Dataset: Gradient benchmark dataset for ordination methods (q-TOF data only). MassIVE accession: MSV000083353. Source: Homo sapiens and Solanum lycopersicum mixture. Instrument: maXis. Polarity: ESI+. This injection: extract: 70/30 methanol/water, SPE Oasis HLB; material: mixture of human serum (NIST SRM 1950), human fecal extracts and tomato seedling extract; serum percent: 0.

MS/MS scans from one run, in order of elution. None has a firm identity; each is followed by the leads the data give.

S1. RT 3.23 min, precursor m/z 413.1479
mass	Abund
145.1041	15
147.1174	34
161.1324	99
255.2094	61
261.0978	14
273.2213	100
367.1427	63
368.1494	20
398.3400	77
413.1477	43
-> Ion formula probably C25H21N2O4+. A better scan would help confirm this.

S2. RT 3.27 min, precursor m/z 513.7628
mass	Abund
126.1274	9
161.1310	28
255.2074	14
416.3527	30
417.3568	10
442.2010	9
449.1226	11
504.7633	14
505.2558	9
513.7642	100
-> By mass alone: 126.1274 C8H16N+. Formula: undetermined. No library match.

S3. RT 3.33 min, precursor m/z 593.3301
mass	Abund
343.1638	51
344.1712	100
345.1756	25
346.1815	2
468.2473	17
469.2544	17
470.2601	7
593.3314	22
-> Likely formula C33H44N4O6 ([M+H]+, ion C33H45N4O6+). Class: Tetrapyrroles and derivatives. Confidence 0.74.
Peak formulas, by exact mass: 343.1638 C19H23N2O4+; 344.1712 C19H24N2O4+•; 468.2473 C26H34N3O5+; 469.2544 C26H35N3O5+•; 593.3314 precursor
Candidates for C33H44N4O6 [M+H]+, with the chance of each: CCC1=C(C)C(Cc2[nH]c(C=C3N=C(CC4NC(=O)C(C)C4CC)C(C)=C3CCC(=O)O)c(CCC(=O)O)c2C)NC1=O (in silico): 0.16; not listed: 0.84

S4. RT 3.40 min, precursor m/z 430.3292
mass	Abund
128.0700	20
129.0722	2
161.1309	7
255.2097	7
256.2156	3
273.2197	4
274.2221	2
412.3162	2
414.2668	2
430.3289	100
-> Ion formula probably C27H44NO3+. A better scan would help confirm this. Confidence 0.87.
Peak formulas, by exact mass: 128.0700 C6H10NO2+; 255.2097 C19H27+; 273.2197 C19H29O+; 430.3289 precursor

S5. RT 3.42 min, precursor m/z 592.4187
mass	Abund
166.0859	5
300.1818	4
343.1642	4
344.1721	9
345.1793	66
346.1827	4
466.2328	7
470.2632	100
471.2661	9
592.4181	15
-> Ion formula probably C34H58NO7+. A better scan would help confirm this. Some main peaks are unassigned, so the spectrum may be mixed.

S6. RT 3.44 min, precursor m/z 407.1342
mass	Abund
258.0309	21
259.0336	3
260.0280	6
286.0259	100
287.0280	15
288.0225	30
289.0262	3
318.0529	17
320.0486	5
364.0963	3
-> [M+H]+ of C20H23ClN2O5, probably Amlodipine metabolite M9, CCOC(=O)c1c(COCCN)nc(C)c(C(=O)OC)c1-c1ccccc1Cl. Some main peaks are unassigned, so the spectrum may be mixed.

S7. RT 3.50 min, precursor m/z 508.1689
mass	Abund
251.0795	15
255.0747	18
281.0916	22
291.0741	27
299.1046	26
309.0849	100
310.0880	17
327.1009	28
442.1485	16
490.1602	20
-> Likely formula C26H25N3O8 ([M+H]+, ion C26H26N3O8+). A better scan would help confirm this. Confidence 0.89.
Peak formulas, by exact mass: 251.0795 C12H13NO5+•; 255.0747 C14H11N2O3+; 281.0916 C16H13N2O3+; 291.0741 C14H13NO6+•; 309.0849 C17H13N2O4+; 327.1009 C22H15O3+; 442.1485 C23H24NO8+ (loss of C3H2N2); 490.1602 C26H24N3O7+ (loss of H2O)

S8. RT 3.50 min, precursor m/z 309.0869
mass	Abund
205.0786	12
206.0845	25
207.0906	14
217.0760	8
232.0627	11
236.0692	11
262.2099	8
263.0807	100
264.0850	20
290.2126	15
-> Ion formula probably C17H14ClN4+. This spectrum alone may not be enough to confirm it.

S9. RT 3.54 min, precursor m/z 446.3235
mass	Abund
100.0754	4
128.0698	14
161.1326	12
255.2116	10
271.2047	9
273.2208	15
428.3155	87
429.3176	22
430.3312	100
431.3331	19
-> Ion formula C27H44NO4+; adduct and structure open.

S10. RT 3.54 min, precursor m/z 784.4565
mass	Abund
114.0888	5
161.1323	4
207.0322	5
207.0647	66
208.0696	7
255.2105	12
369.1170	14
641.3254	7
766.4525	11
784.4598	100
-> Likely formula C44H65NO11 ([M+H]+, ion C44H66NO11+). Class: Steroids and steroid derivatives. Confidence 0.88.
Peak formulas, by exact mass: 161.1323 C12H17+; 207.0647 C11H11O4+; 255.2105 C19H27+; 369.1170 C17H21O9+; 766.4525 C44H64NO10+ (loss of H2O); 784.4598 precursor
Candidates for C44H65NO11 [M+H]+, with the chance of each: COc1cc(C=CC(=O)OCC2OC(OC3CCC4(C)C(CCC5C4CCC4(C)C5CC5OC6(CCC(C)CN6)C(C)C54)C3)C(O)C(O)C2O)cc(OC)c1O (in silico): 0.14; COc1cc(C=CC(=O)OC2C(OC3CCC4(C)C(CCC5C4CCC4(C)C5CC5OC6(CCC(C)CN6)C(C)C54)C3)OC(CO)C(O)C2O)cc(OC)c1O (in silico): 0.05; not listed: 0.81

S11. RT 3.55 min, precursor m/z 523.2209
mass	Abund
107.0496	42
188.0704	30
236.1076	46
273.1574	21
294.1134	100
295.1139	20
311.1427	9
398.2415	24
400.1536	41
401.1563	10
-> Ion formula probably C32H31N2O5+. Confidence 0.69.
Peak formulas, by exact mass: 107.0496 C7H7O+; 188.0704 C11H10NO2+; 236.1076 C16H14NO+; 294.1134 C21H14N2+•; 311.1427 C23H19O+; 400.1536 C25H22NO4+

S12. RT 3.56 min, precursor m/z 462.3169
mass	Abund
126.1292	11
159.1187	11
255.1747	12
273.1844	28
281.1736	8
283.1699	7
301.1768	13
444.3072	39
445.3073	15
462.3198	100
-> Ion formula probably C27H44NO5+. A better scan would help confirm this.

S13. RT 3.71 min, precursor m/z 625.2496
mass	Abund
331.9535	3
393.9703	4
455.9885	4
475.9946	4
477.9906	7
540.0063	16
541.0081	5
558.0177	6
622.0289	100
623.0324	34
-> Ion formula probably C36H37N2O8+. Some main peaks are unassigned, so the spectrum may be mixed.

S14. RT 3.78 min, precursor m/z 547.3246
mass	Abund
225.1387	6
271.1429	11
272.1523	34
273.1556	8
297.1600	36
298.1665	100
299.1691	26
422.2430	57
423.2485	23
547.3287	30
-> Ion formula probably C32H43N4O4+. A better scan would help confirm this. Confidence 0.72.
Peak formulas, by exact mass: 225.1387 C15H17N2+; 271.1429 C16H19N2O2+; 272.1523 C16H20N2O2+•; 297.1600 C18H21N2O2+; 298.1665 C18H22N2O2+•; 422.2430 C25H32N3O3+; 547.3287 precursor

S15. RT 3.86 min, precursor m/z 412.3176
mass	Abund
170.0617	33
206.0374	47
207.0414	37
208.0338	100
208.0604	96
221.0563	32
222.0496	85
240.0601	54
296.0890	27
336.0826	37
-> Ion formula C27H42NO2+; adduct and structure open. This ion alone may not settle the call. Some main peaks are unassigned, so the spectrum may be mixed.

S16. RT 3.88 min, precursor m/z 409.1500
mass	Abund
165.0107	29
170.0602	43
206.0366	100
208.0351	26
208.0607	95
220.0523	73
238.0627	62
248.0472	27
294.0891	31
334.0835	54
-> Tentatively amlodipine, CCOC(=O)C1=C(COCCN)NC(C)=C(C(=O)OC)C1c1ccccc1Cl (C20H25ClN2O5, [M+H]+). Confidence 0.61.
Peak formulas, by exact mass: 165.0107 C9H6ClO+; 170.0602 C11H8NO+; 206.0366 C11H9ClNO+; 208.0607 C10H10NO4+; 220.0523 C12H11ClNO+; 238.0627 C12H13ClNO2+; 248.0472 C13H11ClNO2+; 294.0891 C15H17ClNO3+; 334.0835 C17H17ClNO4+ (loss of C3H9NO)
Candidates for C20H25ClN2O5 [M+H]+, with the chance of each: amlodipine, CCOC(=O)C1=C(COCCN)NC(C)=C(C(=O)OC)C1c1ccccc1Cl: 0.61; not listed: 0.39

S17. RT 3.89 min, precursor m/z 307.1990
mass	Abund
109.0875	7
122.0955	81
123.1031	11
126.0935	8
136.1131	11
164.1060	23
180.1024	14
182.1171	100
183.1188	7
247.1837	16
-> Ion formula probably C17H27N2O3+. Confidence 0.51.
Peak formulas, by exact mass: 122.0955 C8H12N+; 164.1060 C10H14NO+; 180.1024 C10H14NO2+; 182.1171 C10H16NO2+

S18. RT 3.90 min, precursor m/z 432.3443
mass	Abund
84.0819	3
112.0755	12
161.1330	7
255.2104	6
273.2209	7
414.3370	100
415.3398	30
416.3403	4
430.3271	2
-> Tentatively CC1CNC2C(C)C3C(CC4C5CCC6CC(O)CCC6(C)C5CCC43C)OC2(O)C1 or a related isomer (C27H45NO3, [M+H]+). Class: Steroids and steroid derivatives. Confidence 0.51.
Peak formulas, by exact mass: 112.0755 C6H10NO+; 161.1330 C12H17+; 255.2104 C19H27+; 273.2209 C19H29O+; 414.3370 C27H44NO2+ (loss of H2O)
Candidates for C27H45NO3 [M+H]+, with the chance of each: CC1CNC2C(C)C3C(CC4C5CCC6CC(O)CCC6(C)C5CCC43C)OC2(O)C1: 0.19; CC1CNC2(CC1O)OC1CC3C4CCC5CC(O)CCC5(C)C4CCC3(C)C1C2C: 0.06; Peimine, CC1CCC2N(C1)CC1C3CC4C(CC(O)C5CC(O)CCC54C)C3CCC1C2(C)O: 0.03; not listed: 0.72

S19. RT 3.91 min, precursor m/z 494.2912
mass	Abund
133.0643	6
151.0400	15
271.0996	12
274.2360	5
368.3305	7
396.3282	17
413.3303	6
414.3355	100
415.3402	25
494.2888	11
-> Likely formula C27H43NO5S ([M+H]+, ion C27H44NO5S+). Confidence 0.77.
Peak formulas, by exact mass: 133.0643 C9H9O+; 271.0996 C13H19O4S+; 274.2360 C15H32NO3+; 368.3305 C26H42N+; 414.3355 C27H44NO2+ (loss of SO3); 494.2888 precursor

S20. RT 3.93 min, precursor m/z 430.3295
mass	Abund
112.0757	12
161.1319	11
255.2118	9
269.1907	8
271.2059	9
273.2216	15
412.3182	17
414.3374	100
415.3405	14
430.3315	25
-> Likely formula C27H43NO3 ([M+H]+, ion C27H44NO3+).

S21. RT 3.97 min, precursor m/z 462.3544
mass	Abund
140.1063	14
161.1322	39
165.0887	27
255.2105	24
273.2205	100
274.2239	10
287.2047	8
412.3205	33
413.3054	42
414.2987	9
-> Likely formula C28H47NO4 ([M+H]+, ion C28H48NO4+). Class: Steroids and steroid derivatives. Confidence 0.79.
Peak formulas, by exact mass: 140.1063 C8H14NO+; 161.1322 C12H17+; 255.2105 C19H27+; 273.2205 C19H29O+; 412.3205 C27H42NO2+ (loss of CH6O2); 413.3054 C27H41O3+ (loss of CH7NO); 414.2987 C26H40NO3+ (loss of C2H8O)

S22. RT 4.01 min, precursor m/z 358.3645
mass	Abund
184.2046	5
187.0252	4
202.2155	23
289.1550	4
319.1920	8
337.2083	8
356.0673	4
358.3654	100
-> Ion formula probably C22H48NO2+.

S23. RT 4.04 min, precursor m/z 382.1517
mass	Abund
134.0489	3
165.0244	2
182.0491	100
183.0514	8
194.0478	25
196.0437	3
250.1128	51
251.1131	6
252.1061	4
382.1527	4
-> [M+H]+ of C16H23N5O4S, probably CSc1nc(NCC=C(C)C)c2ncn(C3OC(CO)C(O)C3O)c2n1. Class: Purine nucleosides. Confidence 0.74.
Peak formulas, by exact mass: 182.0491 C6H8N5S+; 194.0478 C6H12NO4S+; 251.1131 C11H15N4O3+; 382.1527 precursor
Candidates for C16H23N5O4S [M+H]+, with the chance of each: CSc1nc(NCC=C(C)C)c2ncn(C3OC(CO)C(O)C3O)c2n1: 0.74; not listed: 0.26

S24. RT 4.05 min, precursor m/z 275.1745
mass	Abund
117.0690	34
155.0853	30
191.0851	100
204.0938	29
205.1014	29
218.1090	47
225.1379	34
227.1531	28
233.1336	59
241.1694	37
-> By mass alone: 155.0853 C12H11+, 117.0690 C9H9+. Formula: undetermined. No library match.

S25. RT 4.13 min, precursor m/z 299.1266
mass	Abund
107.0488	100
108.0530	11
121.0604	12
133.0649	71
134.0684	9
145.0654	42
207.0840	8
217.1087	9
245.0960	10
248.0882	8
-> [M+H]+ of C18H18O4, probably Enterolactone, O=C1OCC(Cc2cccc(O)c2)C1Cc1cccc(O)c1. A better scan would help confirm this. Confidence 0.73.
Peak formulas, by exact mass: 107.0488 C7H7O+ (*Cc1cccc(O)c1); 133.0649 C9H9O+; 145.0654 C10H9O+; 245.0960 C18H13O+ (loss of 3 H2O)
Candidates for C18H18O4 [M+H]+, with the chance of each: Enterolactone, O=C1OCC(Cc2cccc(O)c2)C1Cc1cccc(O)c1: 0.73; not listed: 0.27

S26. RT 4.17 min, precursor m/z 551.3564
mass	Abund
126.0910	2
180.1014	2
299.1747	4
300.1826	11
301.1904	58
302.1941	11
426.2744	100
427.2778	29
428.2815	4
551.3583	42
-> Ion formula probably C32H47N4O4+. Confidence 0.50.
Peak formulas, by exact mass: 300.1826 C18H24N2O2+•; 301.1904 C18H25N2O2+; 426.2744 C25H36N3O3+; 551.3583 precursor

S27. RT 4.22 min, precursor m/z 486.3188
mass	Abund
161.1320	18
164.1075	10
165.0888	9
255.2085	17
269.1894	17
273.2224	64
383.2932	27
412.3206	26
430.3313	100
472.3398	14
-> Mass differences fit C2H2O3 to 412.3206. By mass alone: 161.1320 C12H17+. Formula: undetermined. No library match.

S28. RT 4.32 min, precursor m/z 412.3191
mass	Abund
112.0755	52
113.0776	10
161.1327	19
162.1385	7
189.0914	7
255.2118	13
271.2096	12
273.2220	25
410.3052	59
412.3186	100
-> Ion formula C27H42NO2+; adduct and structure open. A better scan would help confirm this.

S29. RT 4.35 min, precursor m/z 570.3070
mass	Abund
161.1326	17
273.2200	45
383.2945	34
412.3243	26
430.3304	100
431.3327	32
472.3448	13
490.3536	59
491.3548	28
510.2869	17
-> Likely formula C29H47NO8S ([M+H]+, ion C29H48NO8S+). Class: Steroids and steroid derivatives. Confidence 0.81.
Peak formulas, by exact mass: 161.1326 C12H17+; 273.2200 C19H29O+; 383.2945 C26H39O2+; 430.3304 C27H44NO3+; 490.3536 C29H48NO5+ (loss of SO3); 510.2869 C27H44NO6S+ (loss of C2H4O2)

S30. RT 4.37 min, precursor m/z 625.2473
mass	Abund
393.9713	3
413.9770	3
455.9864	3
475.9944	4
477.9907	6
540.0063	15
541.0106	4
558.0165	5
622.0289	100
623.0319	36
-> Ion formula probably C36H37N2O8+. Some main peaks are unassigned, so the spectrum may be mixed.
